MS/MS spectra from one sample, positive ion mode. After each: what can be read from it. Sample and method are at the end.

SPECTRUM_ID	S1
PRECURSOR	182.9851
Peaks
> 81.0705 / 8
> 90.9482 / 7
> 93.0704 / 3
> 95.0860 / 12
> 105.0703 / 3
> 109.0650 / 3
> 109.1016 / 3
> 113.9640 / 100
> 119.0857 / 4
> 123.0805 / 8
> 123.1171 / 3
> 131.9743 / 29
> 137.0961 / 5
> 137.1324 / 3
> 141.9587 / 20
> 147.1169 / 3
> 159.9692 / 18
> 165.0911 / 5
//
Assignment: Reads as inorganic or metal-containing ion. This scan alone may not settle the call. Elutes at 442 s.

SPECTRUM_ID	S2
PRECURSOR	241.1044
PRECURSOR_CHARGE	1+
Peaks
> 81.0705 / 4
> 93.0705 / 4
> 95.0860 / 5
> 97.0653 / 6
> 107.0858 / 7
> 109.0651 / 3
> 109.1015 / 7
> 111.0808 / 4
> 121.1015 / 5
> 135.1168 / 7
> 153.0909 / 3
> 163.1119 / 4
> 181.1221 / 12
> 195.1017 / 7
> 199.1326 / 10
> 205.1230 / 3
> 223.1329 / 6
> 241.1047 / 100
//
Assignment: Likely formula C10H18O5 ([M+Na]+, ion C10H18NaO5+). Another ion of the same compound would help confirm this. Elutes at 442 s.
Fragment ions: 241.1047: C10H18NaO5+ precursor | 153.0909: C9H13O2+ loss of CH5NaO3 | 121.1015: C9H13+ | 111.0808: C7H11O+ | 109.1015: C8H13+ | 109.0651: C7H9O+ | 107.0858: C8H11+ | 97.0653: C6H9O+ | 95.0860: C7H11+ | 93.0705: C7H9+ | 81.0705: C6H9+

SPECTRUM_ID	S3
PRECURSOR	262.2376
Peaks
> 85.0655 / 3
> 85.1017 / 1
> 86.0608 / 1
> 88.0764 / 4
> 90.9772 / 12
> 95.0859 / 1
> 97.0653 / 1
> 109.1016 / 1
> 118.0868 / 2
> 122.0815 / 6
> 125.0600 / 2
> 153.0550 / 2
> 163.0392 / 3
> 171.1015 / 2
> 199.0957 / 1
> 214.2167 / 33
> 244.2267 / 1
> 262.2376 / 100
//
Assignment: Best ion formula, uncertain: C14H32NO3+. Elutes at 444 s.
Fragment ions: 262.2376: C14H32NO3+ precursor | 214.2167: C13H28NO+ loss of CH4O2 | 122.0815: C4H12NO3+ | 118.0868: C5H12NO2+ | 109.1016: C8H13+ | 88.0764: C4H10NO+ | 85.0655: C5H9O+
Ranked candidates for C14H32NO3 [M]+: 14% CCCCCCCCCC[N+](O)(CCO)CCO (in silico) | 86% not listed

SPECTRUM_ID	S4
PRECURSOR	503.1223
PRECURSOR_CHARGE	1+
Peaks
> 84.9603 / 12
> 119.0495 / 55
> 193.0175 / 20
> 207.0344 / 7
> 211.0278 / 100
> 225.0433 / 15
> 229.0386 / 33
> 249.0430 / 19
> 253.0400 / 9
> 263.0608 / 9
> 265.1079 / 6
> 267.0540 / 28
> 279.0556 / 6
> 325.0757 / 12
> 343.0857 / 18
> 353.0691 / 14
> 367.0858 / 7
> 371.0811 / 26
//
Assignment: Neutral losses: C5H8O4 to 371.0811. Ranked ion formulas (unconfirmed): C22H23N4O8S+ (score 0.18, explains 96%). Elutes at 447 s.

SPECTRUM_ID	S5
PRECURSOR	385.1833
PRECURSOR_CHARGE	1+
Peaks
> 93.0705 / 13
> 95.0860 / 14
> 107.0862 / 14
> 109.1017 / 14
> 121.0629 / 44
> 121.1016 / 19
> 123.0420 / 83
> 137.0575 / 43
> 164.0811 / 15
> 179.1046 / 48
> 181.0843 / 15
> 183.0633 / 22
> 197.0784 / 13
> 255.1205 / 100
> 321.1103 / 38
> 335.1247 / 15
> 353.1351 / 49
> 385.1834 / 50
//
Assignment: Likely formula C17H30O8 ([M+Na]+, ion C17H30NaO8+). Another ion of the same compound would help confirm this. Elutes at 452 s.
Fragment ions: 385.1834: C17H30NaO8+ precursor | 255.1205: C11H20NaO5+ | 197.0784: C8H14NaO4+ | 183.0633: C7H12NaO4+ | 181.0843: C8H14NaO3+ | 179.1046: C9H16NaO2+ | 137.0575: C6H10NaO2+ | 123.0420: C5H8NaO2+ | 121.1016: C9H13+ | 121.0629: C6H10NaO+ | 109.1017: C8H13+ | 107.0862: C8H11+ | 95.0860: C7H11+ | 93.0705: C7H9+

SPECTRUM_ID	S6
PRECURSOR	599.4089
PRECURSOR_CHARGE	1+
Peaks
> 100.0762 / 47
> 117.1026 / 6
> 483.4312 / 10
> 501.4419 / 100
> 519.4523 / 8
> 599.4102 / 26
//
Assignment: Likely formula C32H58N2O6S ([M+H]+, ion C32H59N2O6S+). Elutes at 454 s.
Fragment ions: 599.4102: C32H59N2O6S+ precursor | 519.4523: C32H59N2O3+ loss of SO3 | 501.4419: C32H57N2O2+ loss of H2O4S | 117.1026: C5H13N2O+ | 100.0762: C5H10NO+
Ranked candidates for C32H58N2O6S [M+H]+: 14% CC(=O)NCCCNC1CCC2(C)C(C1)CC(O)C1C2CCC2(C)C(C(C)CCC(OS(=O)(=O)O)C(C)C)CCC12 (in silico) | 86% not listed

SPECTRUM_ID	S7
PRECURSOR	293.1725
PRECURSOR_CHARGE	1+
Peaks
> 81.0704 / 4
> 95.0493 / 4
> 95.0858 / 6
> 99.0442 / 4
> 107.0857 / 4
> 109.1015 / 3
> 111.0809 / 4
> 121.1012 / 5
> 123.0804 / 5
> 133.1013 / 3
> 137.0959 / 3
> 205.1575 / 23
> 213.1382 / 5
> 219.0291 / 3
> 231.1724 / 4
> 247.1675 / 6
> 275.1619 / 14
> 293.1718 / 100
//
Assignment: Best ion formula, uncertain: C15H26NaO4+. Elutes at 457 s.
Fragment ions: 293.1718: C15H26NaO4+ precursor | 275.1619: C15H24NaO3+ loss of H2O | 247.1675: C14H24NaO2+ loss of CH2O2 | 231.1724: C14H24NaO+ loss of CH2O3 | 205.1575: C12H22NaO+ loss of C3H4O3 | 137.0959: C9H13O+ | 133.1013: C10H13+ | 123.0804: C8H11O+ | 121.1012: C9H13+ | 111.0809: C7H11O+ | 109.1015: C8H13+ | 107.0857: C8H11+ | 99.0442: C5H7O2+ | 95.0858: C7H11+ | 95.0493: C6H7O+ | 81.0704: C6H9+

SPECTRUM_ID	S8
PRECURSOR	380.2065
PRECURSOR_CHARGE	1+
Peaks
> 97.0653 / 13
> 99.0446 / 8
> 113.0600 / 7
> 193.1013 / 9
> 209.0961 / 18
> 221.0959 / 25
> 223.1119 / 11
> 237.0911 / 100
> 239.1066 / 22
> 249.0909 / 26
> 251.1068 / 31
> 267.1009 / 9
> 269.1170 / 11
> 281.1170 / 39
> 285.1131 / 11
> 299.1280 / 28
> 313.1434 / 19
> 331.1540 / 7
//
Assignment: Likely formula C20H26O6 ([M+NH4]+, ion C20H30NO6+). Elutes at 457 s.

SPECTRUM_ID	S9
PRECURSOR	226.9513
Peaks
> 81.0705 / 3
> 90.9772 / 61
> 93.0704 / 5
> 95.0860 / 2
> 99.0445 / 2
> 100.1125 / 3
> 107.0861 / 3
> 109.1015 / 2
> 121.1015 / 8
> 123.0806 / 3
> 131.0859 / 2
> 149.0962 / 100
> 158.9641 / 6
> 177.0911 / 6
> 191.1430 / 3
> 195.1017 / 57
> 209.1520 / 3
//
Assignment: Unknown. Elutes at 461 s.

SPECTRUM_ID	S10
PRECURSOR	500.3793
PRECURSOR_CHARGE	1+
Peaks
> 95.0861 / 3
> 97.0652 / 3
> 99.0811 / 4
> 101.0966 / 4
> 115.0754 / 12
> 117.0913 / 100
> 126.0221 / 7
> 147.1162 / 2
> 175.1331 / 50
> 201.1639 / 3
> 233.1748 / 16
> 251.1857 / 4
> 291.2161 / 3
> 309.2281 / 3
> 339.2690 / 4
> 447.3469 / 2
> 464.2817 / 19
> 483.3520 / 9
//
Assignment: [M+NH4]+ of C24H50O9; probably PPG (8), CC(O)COC(C)COC(C)COC(C)COC(C)COC(C)COC(C)COC(C)CO or a near isomer. Class: Organooxygen compounds. Elutes at 461 s.
Fragment ions: 233.1748: C12H25O4+ | 175.1331: C9H19O3+ | 117.0913: C6H13O2+ | 115.0754: C6H11O2+ | 99.0811: C6H11O+
Ranked candidates for C24H50O9 [M+NH4]+: 21% PPG (8), CC(O)COC(C)COC(C)COC(C)COC(C)COC(C)COC(C)COC(C)CO | 79% not listed

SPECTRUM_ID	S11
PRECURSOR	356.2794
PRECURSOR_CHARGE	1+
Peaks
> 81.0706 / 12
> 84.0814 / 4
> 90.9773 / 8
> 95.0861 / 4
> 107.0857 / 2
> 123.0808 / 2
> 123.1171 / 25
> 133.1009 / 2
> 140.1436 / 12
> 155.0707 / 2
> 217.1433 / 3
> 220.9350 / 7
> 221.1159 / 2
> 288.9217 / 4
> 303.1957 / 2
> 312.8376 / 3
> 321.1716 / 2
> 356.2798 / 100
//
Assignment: Likely formula C20H37NO4 ([M+H]+, ion C20H38NO4+). Elutes at 461 s.
Fragment ions: 356.2798: C20H38NO4+ precursor | 217.1433: C11H21O4+ | 155.0707: C8H11O3+ | 140.1436: C9H18N+ | 133.1009: C10H13+ | 123.1171: C9H15+ | 123.0808: C8H11O+ | 107.0857: C8H11+ | 95.0861: C7H11+ | 84.0814: C5H10N+ | 81.0706: C6H9+

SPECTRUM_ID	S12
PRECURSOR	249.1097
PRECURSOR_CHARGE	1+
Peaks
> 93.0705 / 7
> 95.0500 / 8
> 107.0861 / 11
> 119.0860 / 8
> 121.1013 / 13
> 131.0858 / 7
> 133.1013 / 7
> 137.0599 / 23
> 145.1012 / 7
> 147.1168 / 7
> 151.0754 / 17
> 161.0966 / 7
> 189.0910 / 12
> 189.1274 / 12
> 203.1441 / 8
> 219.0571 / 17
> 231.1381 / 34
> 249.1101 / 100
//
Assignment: The ion is C12H18NaO4+. Another ion of the same compound would help confirm this. Elutes at 462 s.
Fragment ions: 249.1101: C12H18NaO4+ precursor | 189.0910: C12H13O2+ loss of H5NaO2 | 161.0966: C11H13O+ loss of CH5NaO3 | 151.0754: C9H11O2+ loss of C3H7NaO2 | 147.1168: C11H15+ | 145.1012: C11H13+ | 137.0599: C8H9O2+ | 133.1013: C10H13+ | 131.0858: C10H11+ | 121.1013: C9H13+ | 119.0860: C9H11+ | 107.0861: C8H11+ | 95.0500: C6H7O+ | 93.0705: C7H9+

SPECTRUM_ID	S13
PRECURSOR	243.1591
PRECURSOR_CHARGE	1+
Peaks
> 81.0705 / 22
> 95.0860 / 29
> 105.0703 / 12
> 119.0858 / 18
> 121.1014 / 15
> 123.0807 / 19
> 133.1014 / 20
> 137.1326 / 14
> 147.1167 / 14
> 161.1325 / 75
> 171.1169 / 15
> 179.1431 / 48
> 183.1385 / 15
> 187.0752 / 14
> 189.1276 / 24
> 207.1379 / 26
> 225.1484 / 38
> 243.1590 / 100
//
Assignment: A weak lead: FA 13:2;O2, C13H22O4, [M+H]+. Elutes at 463 s.
Fragment ions: 243.1590: C13H23O4+ precursor | 225.1484: C13H21O3+ loss of H2O | 207.1379: C13H19O2+ loss of 2 H2O | 189.1276: C13H17O+ loss of 3 H2O | 183.1385: C11H19O2+ loss of C2H4O2 | 179.1431: C12H19O+ loss of CH2O2 + H2O | 171.1169: C13H15+ loss of H8O4 | 161.1325: C12H17+ loss of CH6O4 | 147.1167: C11H15+ loss of C2H8O4 | 137.1326: C10H17+ | 133.1014: C10H13+ | 123.0807: C8H11O+ | 121.1014: C9H13+ | 119.0858: C9H11+ | 105.0703: C8H9+ | 95.0860: C7H11+ | 81.0705: C6H9+

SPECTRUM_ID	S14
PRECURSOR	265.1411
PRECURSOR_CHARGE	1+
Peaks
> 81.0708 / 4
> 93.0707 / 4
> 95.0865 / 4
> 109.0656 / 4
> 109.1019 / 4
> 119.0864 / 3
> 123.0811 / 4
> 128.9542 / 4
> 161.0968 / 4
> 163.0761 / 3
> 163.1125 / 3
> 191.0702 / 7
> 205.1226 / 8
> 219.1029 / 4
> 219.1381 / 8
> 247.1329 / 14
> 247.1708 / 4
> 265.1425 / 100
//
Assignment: The ion is C13H22NaO4+. Another ion of the same compound would help confirm this. Elutes at 463 s.
Fragment ions: 265.1425: C13H22NaO4+ precursor | 205.1226: C13H17O2+ loss of H5NaO2 | 163.1125: C11H15O+ | 163.0761: C10H11O2+ | 161.0968: C11H13O+ | 123.0811: C8H11O+ | 119.0864: C9H11+ | 109.1019: C8H13+ | 109.0656: C7H9O+ | 95.0865: C7H11+ | 93.0707: C7H9+ | 81.0708: C6H9+

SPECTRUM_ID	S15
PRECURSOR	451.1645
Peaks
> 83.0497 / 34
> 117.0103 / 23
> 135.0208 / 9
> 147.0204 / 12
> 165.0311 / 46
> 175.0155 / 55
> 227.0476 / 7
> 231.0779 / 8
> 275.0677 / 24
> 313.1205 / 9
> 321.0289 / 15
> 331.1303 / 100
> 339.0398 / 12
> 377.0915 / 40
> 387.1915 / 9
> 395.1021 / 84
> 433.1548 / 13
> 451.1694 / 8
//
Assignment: Best ion formula, uncertain: C19H33O8P2+. Elutes at 471 s.
Fragment ions: 451.1694: C19H33O8P2+ precursor | 433.1548: C19H31O7P2+ loss of H2O | 395.1021: C15H25O8P2+ loss of C4H8 | 377.0915: C15H23O7P2+ loss of C4H10O | 339.0398: C11H17O8P2+ | 321.0289: C11H15O7P2+ | 313.1205: C15H22O5P+ | 231.0779: C10H16O4P+ | 227.0476: C10H12O4P+ | 175.0155: C6H8O4P+ | 165.0311: C5H10O4P+ | 147.0204: C5H8O3P+ | 135.0208: C4H8O3P+ | 83.0497: C5H7O+

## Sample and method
Source given for the study: Lingulodinium
MS platform: Q Exactive
Study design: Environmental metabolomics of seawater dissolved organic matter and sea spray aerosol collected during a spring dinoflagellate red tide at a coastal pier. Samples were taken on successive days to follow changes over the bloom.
Sample metadata: material: sea spray aerosol (PPL extracted); method: positive mode; setting: coastal pier, red tide bloom
Title: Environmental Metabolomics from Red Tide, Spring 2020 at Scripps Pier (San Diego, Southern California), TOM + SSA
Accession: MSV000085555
